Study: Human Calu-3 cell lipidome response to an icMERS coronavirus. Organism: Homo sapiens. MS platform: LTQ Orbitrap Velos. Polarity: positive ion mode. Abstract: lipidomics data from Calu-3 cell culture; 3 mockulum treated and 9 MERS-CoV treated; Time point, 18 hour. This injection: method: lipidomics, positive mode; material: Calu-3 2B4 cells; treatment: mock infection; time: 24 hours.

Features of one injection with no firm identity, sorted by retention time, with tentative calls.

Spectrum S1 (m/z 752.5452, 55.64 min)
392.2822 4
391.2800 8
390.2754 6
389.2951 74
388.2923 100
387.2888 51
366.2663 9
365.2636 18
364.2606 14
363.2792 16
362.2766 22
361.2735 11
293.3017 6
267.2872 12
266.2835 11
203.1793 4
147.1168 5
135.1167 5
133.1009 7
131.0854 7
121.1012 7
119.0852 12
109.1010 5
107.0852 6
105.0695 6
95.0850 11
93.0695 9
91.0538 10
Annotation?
Small ions: 147.1168 C11H15+, 133.1009 C10H13+, 131.0854 C10H11+, 121.1012 C9H13+, 119.0852 C9H11+, 107.0852 C8H11+, 105.0695 C8H9+, 95.0850 C7H11+, 93.0695 C7H9+, 91.0538 C7H7+.

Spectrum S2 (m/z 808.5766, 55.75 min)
808.5810 6 precursor
750.5151 2
749.5079 18 C41H75NaO8P+ (loss of C3H9N)
626.5190 8
625.5158 78
604.5374 5
603.5341 47
526.3260 1
504.3442 3
467.2527 8 C23H41NaO6P+
265.2524 5 C18H33O+
247.2416 1
184.0731 13
146.9816 100 C2H5NaO4P+
135.1167 1
121.1011 1
109.1009 1
97.1009 1
95.0852 2
Identity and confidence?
Composition C44H84NNaO8P+; not identified further. Estimated probability 0.95.

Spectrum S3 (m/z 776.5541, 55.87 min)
758.6390 12
635.6206 7
591.6688 2
510.3624 2
391.2518 1
390.3354 100 C25H44NO2+
387.3898 42
292.3441 2
Which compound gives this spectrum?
Tentatively the lipid PE 40:5 (C45H80NO8P, [M+H-H2O]+). A better scan would help confirm this. Estimated probability 0.67.

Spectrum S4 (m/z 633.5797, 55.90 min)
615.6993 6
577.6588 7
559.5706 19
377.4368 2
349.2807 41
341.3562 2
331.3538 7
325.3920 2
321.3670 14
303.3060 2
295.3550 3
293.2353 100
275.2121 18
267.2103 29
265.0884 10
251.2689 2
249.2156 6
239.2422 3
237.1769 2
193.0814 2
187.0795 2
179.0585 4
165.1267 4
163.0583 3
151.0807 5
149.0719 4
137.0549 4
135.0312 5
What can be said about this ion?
Best ion formula, uncertain: C41H77O4+. A better scan would help confirm this.

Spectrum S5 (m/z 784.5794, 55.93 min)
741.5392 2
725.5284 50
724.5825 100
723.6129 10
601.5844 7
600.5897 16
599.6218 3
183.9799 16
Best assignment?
Best ion formula, uncertain: C44H83NO8P+. A better scan would help confirm this.

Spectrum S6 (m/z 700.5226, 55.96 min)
682.6129 12
559.5444 2
460.3477 1
390.3005 3
364.9782 1
364.2607 100 C18H39NO4P+
362.3047 4 C23H40NO2+
339.3109 1
337.3169 30
266.2747 2
Best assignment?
Best ion formula, uncertain: C39H75NO7P+. A better scan would help confirm this. Estimated probability 0.90.

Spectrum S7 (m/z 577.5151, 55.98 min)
559.6122 3
521.6238 4
503.5470 15
323.3262 2
321.3090 16
313.2934 1
303.2957 2
297.2976 2
295.2977 1
266.0955 2
265.2157 100 C17H29O2+
247.2261 19 C14H31O3+
239.1794 45 C18H23+
237.2221 1
221.1663 5
191.1387 1
177.0445 2
165.1066 5
163.1671 4
153.1217 2
151.0705 6
149.0720 6
139.0547 1
137.0288 5
135.0297 8
125.0410 2
123.0347 5
121.0003 3
Best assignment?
Best ion formula, uncertain: C37H69O4+. Estimated probability 0.67.

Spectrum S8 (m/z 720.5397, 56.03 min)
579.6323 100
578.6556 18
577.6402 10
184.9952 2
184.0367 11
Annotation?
Best ion formula, uncertain: C39H77NO8P+. What was isolated is the M+2 isotope of that ion.

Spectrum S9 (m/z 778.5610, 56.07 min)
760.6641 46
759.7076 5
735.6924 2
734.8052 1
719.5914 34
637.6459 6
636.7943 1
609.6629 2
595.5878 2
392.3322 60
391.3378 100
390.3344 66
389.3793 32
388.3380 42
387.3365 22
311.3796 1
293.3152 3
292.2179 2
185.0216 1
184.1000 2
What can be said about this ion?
Best ion formula, uncertain: C45H79NO7P+. What was isolated is the M+2 isotope of that ion.

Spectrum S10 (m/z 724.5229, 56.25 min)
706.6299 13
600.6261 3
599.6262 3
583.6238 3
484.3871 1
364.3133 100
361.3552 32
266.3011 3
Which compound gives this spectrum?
Composition C41H75NO7P+; not identified further. A better scan would help confirm this. Estimated probability 0.98.

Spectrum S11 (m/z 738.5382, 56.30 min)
720.5709 14
597.5201 2
390.2917 3
378.2792 100 C26H36NO+
364.2678 2
361.2948 30
280.2992 2
Annotation?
Best ion formula, uncertain: C42H77NO7P+. Estimated probability 0.77.

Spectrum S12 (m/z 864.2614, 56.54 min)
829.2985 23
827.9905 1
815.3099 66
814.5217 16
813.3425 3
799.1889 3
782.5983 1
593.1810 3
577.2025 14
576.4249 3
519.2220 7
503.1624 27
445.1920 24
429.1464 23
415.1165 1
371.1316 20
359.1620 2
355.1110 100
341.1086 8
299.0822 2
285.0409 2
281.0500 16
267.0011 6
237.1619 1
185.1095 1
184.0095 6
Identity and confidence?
Reads as siloxane background ion. A better scan would help confirm this. Estimated probability 0.93.

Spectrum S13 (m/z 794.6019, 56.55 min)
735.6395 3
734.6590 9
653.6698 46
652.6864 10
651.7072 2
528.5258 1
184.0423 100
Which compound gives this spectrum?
Best ion formula, uncertain: C46H85NO7P+. A better scan would help confirm this.

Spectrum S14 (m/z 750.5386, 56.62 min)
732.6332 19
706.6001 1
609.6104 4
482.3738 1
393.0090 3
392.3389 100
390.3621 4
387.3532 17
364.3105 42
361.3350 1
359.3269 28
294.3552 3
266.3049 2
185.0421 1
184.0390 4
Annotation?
Best ion formula, uncertain: C43H77NO7P+. A better scan would help confirm this.

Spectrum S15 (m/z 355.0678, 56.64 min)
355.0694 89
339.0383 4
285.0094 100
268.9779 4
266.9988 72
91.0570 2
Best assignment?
Reads as siloxane background ion. Estimated probability 0.95.
